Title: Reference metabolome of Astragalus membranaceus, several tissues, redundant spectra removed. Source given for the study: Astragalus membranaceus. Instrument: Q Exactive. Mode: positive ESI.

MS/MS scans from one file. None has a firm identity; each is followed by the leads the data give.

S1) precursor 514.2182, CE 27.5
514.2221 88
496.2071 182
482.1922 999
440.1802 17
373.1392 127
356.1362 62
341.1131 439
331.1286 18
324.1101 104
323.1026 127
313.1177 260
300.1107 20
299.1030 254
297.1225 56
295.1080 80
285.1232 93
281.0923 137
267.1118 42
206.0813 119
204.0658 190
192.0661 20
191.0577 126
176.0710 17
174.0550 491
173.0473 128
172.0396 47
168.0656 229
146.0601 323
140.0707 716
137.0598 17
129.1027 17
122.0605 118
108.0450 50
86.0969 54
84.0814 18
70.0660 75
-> Ion formula probably C26H32N3O8+. Confidence 0.59.
Assigned peaks: 70.0660 C4H8N+; 86.0969 C5H12N+; 108.0450 C6H6NO+; 122.0605 C7H8NO+; 140.0707 C7H10NO2+; 146.0601 C9H8NO+; 168.0656 C8H10NO3+; 172.0396 C10H6NO2+; 173.0473 C10H7NO2+•; 174.0550 C10H8NO2+; 191.0577 C10H9NO3+•; 204.0658 C11H10NO3+; 206.0813 C11H12NO3+; 281.0923 C16H13N2O3+; 285.1232 C16H17N2O3+; 295.1080 C17H15N2O3+; 299.1030 C16H15N2O4+; 313.1177 C17H17N2O4+; 323.1026 C18H15N2O4+; 324.1101 C18H16N2O4+•; 341.1131 C18H17N2O5+; 373.1392 C19H21N2O6+; 482.1922 C25H28N3O7+ loss of CH4O; 496.2071 C26H30N3O7+ loss of H2O; 514.2221 C26H32N3O8+ (precursor)

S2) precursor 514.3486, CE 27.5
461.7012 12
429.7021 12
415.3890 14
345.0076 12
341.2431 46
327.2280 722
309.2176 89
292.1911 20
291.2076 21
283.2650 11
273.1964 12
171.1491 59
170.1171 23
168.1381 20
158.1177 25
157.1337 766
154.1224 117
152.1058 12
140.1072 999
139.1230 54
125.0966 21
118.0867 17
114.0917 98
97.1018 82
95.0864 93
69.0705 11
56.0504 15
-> Ion formula probably C26H48N3O7+. Confidence 0.82.
Assigned peaks: 95.0864 C7H11+; 97.1018 C7H13+; 114.0917 C6H12NO+; 139.1230 C8H15N2+; 140.1072 C8H14NO+; 154.1224 C9H16NO+; 157.1337 C8H17N2O+; 171.1491 C9H19N2O+; 309.2176 C17H29N2O3+; 327.2280 C17H31N2O4+; 341.2431 C18H33N2O4+

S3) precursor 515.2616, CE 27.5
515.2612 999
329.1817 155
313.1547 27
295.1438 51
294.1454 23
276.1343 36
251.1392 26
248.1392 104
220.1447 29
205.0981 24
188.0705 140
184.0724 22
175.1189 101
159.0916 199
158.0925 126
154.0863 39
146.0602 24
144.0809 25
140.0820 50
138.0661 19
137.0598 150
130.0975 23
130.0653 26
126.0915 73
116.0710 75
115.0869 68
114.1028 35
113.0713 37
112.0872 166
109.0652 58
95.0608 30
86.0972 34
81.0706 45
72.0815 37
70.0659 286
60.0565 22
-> Likely formula C25H34N6O6 ([M+H]+, ion C25H35N6O6+). Class: Carboxylic acids and derivatives. Confidence 0.85.
Assigned peaks: 70.0659 C4H8N+; 72.0815 C4H10N+; 81.0706 C6H9+; 86.0972 C5H12N+; 95.0608 C5H7N2+; 109.0652 C7H9O+; 112.0872 C5H10N3+; 113.0713 C5H9N2O+; 114.1028 C5H12N3+; 115.0869 C5H11N2O+; 116.0710 C5H10NO2+; 126.0915 C7H12NO+; 130.0653 C9H8N+; 130.0975 C5H12N3O+; 137.0598 C8H9O2+; 138.0661 C6H8N3O+; 140.0820 C6H10N3O+; 144.0809 C10H10N+; 146.0602 C9H8NO+; 154.0863 C8H12NO2+; 158.0925 C6H12N3O2+; 159.0916 C10H11N2+; 175.1189 C6H15N4O2+; 184.0724 C7H10N3O3+; 188.0705 C11H10NO2+; 205.0981 C11H13N2O2+; 220.1447 C12H18N3O+; 248.1392 C13H18N3O2+; 251.1392 C13H19N2O3+; 276.1343 C14H18N3O3+; 294.1454 C14H20N3O4+; 295.1438 C18H19N2O2+; 313.1547 C18H21N2O3+; 329.1817 C14H25N4O5+; 515.2612 C25H35N6O6+ (precursor)

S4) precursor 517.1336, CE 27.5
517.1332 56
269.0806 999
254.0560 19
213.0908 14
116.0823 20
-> Likely 6'-Malonyl Ononin, COc1ccc(-c2coc3cc(OC4OC(COC(=O)CC(=O)O)C(O)C(O)C4O)ccc3c2=O)cc1 or a close isomer (C25H24O12, [M+H]+). Class: Isoflavonoids. Confidence 0.80.
Assigned peaks: 269.0806 C16H13O4+; 517.1332 C25H25O12+ (precursor)
Candidates for C25H24O12 [M+H]+, with the chance of each: 6'-Malonyl Ononin, COc1ccc(-c2coc3cc(OC4OC(COC(=O)CC(=O)O)C(O)C(O)C4O)ccc3c2=O)cc1: 0.80; COc1ccc(-c2coc3cc(OC4OC(CO)C(O)C(O)C4OC(=O)CC(=O)O)ccc3c2=O)cc1: 0.08; not listed: 0.12

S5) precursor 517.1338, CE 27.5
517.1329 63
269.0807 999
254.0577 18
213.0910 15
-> Likely 6'-Malonyl Ononin, COc1ccc(-c2coc3cc(OC4OC(COC(=O)CC(=O)O)C(O)C(O)C4O)ccc3c2=O)cc1 or a close isomer (C25H24O12, [M+H]+). Class: Isoflavonoids. Confidence 0.80.
Assigned peaks: 269.0807 C16H13O4+; 517.1329 C25H25O12+ (precursor)
Candidates for C25H24O12 [M+H]+, with the chance of each: 6'-Malonyl Ononin, COc1ccc(-c2coc3cc(OC4OC(COC(=O)CC(=O)O)C(O)C(O)C4O)ccc3c2=O)cc1: 0.80; COc1ccc(-c2coc3cc(OC4OC(CO)C(O)C(O)C4OC(=O)CC(=O)O)ccc3c2=O)cc1: 0.08; not listed: 0.12

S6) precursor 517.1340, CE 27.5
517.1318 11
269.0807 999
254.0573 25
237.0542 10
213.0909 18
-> Likely 6'-Malonyl Ononin, COc1ccc(-c2coc3cc(OC4OC(COC(=O)CC(=O)O)C(O)C(O)C4O)ccc3c2=O)cc1 or a close isomer (C25H24O12, [M+H]+). Class: Isoflavonoids. Confidence 0.80.
Assigned peaks: 269.0807 C16H13O4+; 517.1318 C25H25O12+ (precursor)
Candidates for C25H24O12 [M+H]+, with the chance of each: 6'-Malonyl Ononin, COc1ccc(-c2coc3cc(OC4OC(COC(=O)CC(=O)O)C(O)C(O)C4O)ccc3c2=O)cc1: 0.80; COc1ccc(-c2coc3cc(OC4OC(CO)C(O)C(O)C4OC(=O)CC(=O)O)ccc3c2=O)cc1: 0.08; not listed: 0.12

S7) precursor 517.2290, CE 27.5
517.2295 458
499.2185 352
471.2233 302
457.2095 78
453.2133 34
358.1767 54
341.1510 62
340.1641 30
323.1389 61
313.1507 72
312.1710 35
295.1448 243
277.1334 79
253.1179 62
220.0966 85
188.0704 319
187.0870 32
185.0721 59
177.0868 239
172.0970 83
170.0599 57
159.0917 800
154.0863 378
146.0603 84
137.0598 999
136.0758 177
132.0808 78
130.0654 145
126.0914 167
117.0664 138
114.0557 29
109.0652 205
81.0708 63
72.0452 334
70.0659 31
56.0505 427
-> Likely formula C25H32N4O8 ([M+H]+, ion C25H33N4O8+). Confidence 0.89.
Assigned peaks: 56.0505 C3H6N+; 72.0452 C3H6NO+; 81.0708 C6H9+; 109.0652 C7H9O+; 117.0664 C4H9N2O2+; 126.0914 C7H12NO+; 130.0654 C9H8N+; 132.0808 C9H10N+; 136.0758 C8H10NO+; 137.0598 C8H9O2+; 146.0603 C9H8NO+; 154.0863 C8H12NO2+; 159.0917 C10H11N2+; 170.0599 C11H8NO+; 172.0970 C8H14NO3+; 177.0868 C6H13N2O4+; 185.0721 C11H9N2O+; 188.0704 C11H10NO2+; 220.0966 C12H14NO3+; 253.1179 C12H17N2O4+; 277.1334 C18H17N2O+; 295.1448 C18H19N2O2+; 313.1507 C13H21N4O5+; 323.1389 C19H19N2O3+; 341.1510 C19H21N2O4+; 358.1767 C19H24N3O4+; 457.2095 C23H29N4O6+ loss of C2H4O2; 471.2233 C24H31N4O6+ loss of CH2O2; 499.2185 C25H31N4O7+ loss of H2O; 517.2295 C25H33N4O8+ (precursor)

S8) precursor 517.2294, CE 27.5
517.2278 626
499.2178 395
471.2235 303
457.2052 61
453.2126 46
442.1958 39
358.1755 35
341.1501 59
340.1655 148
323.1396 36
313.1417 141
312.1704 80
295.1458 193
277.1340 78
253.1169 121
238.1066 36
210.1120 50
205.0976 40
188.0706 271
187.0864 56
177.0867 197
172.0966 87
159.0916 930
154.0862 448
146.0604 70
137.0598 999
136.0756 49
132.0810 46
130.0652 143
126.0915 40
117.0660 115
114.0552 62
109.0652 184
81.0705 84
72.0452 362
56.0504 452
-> Likely formula C25H32N4O8 ([M+H]+, ion C25H33N4O8+). Confidence 0.89.
Assigned peaks: 56.0504 C3H6N+; 72.0452 C3H6NO+; 81.0705 C6H9+; 109.0652 C7H9O+; 114.0552 C5H8NO2+; 117.0660 C4H9N2O2+; 126.0915 C7H12NO+; 130.0652 C9H8N+; 132.0810 C9H10N+; 136.0756 C8H10NO+; 137.0598 C8H9O2+; 146.0604 C9H8NO+; 154.0862 C8H12NO2+; 159.0916 C10H11N2+; 172.0966 C8H14NO3+; 177.0867 C6H13N2O4+; 187.0864 C11H11N2O+; 188.0706 C11H10NO2+; 205.0976 C11H13N2O2+; 210.1120 C11H16NO3+; 277.1340 C18H17N2O+; 312.1704 C18H22N3O2+; 313.1417 C17H19N3O3+•; 340.1655 C19H22N3O3+; 341.1501 C19H21N2O4+; 453.2126 C24H29N4O5+ loss of CH2O2 + H2O; 471.2235 C24H31N4O6+ loss of CH2O2; 499.2178 C25H31N4O7+ loss of H2O; 517.2278 C25H33N4O8+ (precursor)

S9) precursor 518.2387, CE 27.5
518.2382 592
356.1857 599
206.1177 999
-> Ion formula probably C27H36NO9+. Confidence 0.86.
Assigned peaks: 206.1177 C12H16NO2+; 356.1857 C21H26NO4+; 518.2382 C27H36NO9+ (precursor)

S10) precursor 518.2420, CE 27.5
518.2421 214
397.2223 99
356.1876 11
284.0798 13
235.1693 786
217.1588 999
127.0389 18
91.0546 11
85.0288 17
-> Ion formula probably C24H40NO9S+. Confidence 0.52.
Assigned peaks: 217.1588 C15H21O+; 235.1693 C15H23O2+; 397.2223 C21H33O7+; 518.2421 C24H40NO9S+ (precursor)

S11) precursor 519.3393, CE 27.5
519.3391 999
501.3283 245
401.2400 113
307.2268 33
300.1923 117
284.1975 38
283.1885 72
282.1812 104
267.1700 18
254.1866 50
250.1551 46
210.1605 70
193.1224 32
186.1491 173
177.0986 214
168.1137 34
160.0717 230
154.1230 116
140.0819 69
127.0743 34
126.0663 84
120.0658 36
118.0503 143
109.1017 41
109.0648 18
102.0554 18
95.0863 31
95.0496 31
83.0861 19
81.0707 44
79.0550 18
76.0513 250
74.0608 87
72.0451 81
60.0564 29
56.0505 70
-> Low-mass fragments fit 168.1137 C8H14N3O+, 154.1230 C9H16NO+, 140.0819 C6H10N3O+, 126.0663 C5H8N3O+, 120.0658 C4H10NO3+, 118.0503 C4H8NO3+, 109.1017 C8H13+, 109.0648 C7H9O+, 102.0554 C4H8NO2+, 95.0496 C6H7O+, 83.0861 C6H11+.

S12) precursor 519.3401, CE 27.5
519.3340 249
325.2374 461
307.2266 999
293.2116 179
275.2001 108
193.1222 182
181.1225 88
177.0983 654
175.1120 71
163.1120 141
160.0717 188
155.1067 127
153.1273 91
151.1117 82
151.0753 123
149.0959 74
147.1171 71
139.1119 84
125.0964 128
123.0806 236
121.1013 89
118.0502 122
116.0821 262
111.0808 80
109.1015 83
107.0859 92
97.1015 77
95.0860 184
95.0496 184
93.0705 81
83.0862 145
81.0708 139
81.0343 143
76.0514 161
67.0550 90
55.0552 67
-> Low-mass fragments fit 163.1120 C11H15O+, 155.1067 C9H15O2+, 153.1273 C10H17O+, 151.1117 C10H15O+, 149.0959 C10H13O+, 147.1171 C11H15+, 139.1119 C9H15O+, 125.0964 C8H13O+, 123.0806 C8H11O+, 121.1013 C9H13+, 118.0502 C4H8NO3+, 116.0821 C4H10N3O+, 111.0808 C7H11O+, 109.1015 C8H13+, 107.0859 C8H11+, 97.1015 C7H13+, 95.0860 C7H11+, 95.0496 C6H7O+, 93.0705 C7H9+, 83.0862 C6H11+.

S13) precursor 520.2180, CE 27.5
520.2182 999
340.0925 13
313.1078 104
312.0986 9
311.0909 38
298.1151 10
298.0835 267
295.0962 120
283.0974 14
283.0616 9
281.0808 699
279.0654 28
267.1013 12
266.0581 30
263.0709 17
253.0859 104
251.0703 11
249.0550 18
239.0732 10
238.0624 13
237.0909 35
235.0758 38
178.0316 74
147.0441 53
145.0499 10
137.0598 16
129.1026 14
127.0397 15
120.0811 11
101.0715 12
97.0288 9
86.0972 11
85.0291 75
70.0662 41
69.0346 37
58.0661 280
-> Likely formula C26H33NO10 ([M+H]+, ion C26H34NO10+). Confidence 0.90.
Assigned peaks: 58.0661 C3H8N+; 69.0346 C4H5O+; 70.0662 C4H8N+; 85.0291 C4H5O2+; 147.0441 C9H7O2+; 235.0758 C16H11O2+; 237.0909 C16H13O2+; 253.0859 C16H13O3+; 279.0654 C17H11O4+; 281.0808 C17H13O4+; 295.0962 C18H15O4+; 298.0835 C17H14O5+•; 311.0909 C18H15O5+; 313.1078 C18H17O5+; 520.2182 C26H34NO10+ (precursor)

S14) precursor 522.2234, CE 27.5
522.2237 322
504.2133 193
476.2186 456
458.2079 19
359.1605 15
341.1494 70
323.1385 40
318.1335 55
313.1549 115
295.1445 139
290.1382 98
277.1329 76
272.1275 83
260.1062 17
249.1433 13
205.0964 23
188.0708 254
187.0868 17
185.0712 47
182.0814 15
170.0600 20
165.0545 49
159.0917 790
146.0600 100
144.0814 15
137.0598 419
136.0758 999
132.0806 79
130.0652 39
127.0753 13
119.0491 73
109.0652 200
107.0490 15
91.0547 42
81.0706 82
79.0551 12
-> Likely formula C28H31N3O7 ([M+H]+, ion C28H32N3O7+). Class: Carboxylic acids and derivatives. Confidence 0.73.
Assigned peaks: 81.0706 C6H9+; 91.0547 C7H7+; 109.0652 C7H9O+; 119.0491 C8H7O+; 132.0806 C9H10N+; 136.0758 C8H10NO+; 137.0598 C8H9O2+; 146.0600 C9H8NO+; 159.0917 C10H11N2+; 165.0545 C9H9O3+; 185.0712 C11H9N2O+; 188.0708 C11H10NO2+; 290.1382 C16H20NO4+; 295.1445 C18H19N2O2+; 313.1549 C18H21N2O3+; 318.1335 C17H20NO5+; 323.1385 C19H19N2O3+; 341.1494 C19H21N2O4+; 476.2186 C27H30N3O5+ loss of CH2O2; 504.2133 C28H30N3O6+ loss of H2O; 522.2237 C28H32N3O7+ (precursor)

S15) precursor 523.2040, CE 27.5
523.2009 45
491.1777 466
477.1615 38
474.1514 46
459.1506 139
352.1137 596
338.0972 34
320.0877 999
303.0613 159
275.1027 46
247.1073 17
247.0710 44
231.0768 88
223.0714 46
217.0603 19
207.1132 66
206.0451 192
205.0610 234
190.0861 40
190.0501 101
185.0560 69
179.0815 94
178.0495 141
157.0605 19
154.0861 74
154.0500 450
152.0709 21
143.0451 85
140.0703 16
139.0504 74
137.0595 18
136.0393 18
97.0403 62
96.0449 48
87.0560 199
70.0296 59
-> Neutral losses: CH4O to 491.1777. Low-mass fragments fit 154.0861 C8H12NO2+, 154.0500 C7H8NO3+, 143.0451 C5H7N2O3+, 139.0504 C6H7N2O2+, 97.0403 C4H5N2O+, 87.0560 C3H7N2O+.

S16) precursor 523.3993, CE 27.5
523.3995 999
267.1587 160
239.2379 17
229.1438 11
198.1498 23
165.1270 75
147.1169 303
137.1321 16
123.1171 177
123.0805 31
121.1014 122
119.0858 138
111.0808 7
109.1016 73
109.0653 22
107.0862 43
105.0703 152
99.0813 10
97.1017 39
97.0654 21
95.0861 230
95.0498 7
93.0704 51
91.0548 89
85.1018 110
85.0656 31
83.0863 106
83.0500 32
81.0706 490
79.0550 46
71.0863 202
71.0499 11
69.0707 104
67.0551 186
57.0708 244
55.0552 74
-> Low-mass fragments fit 147.1169 C11H15+, 123.1171 C9H15+, 123.0805 C8H11O+, 121.1014 C9H13+, 119.0858 C9H11+, 109.1016 C8H13+, 107.0862 C8H11+, 105.0703 C8H9+, 97.1017 C7H13+, 95.0861 C7H11+, 93.0704 C7H9+, 91.0548 C7H7+, 85.1018 C6H13+.
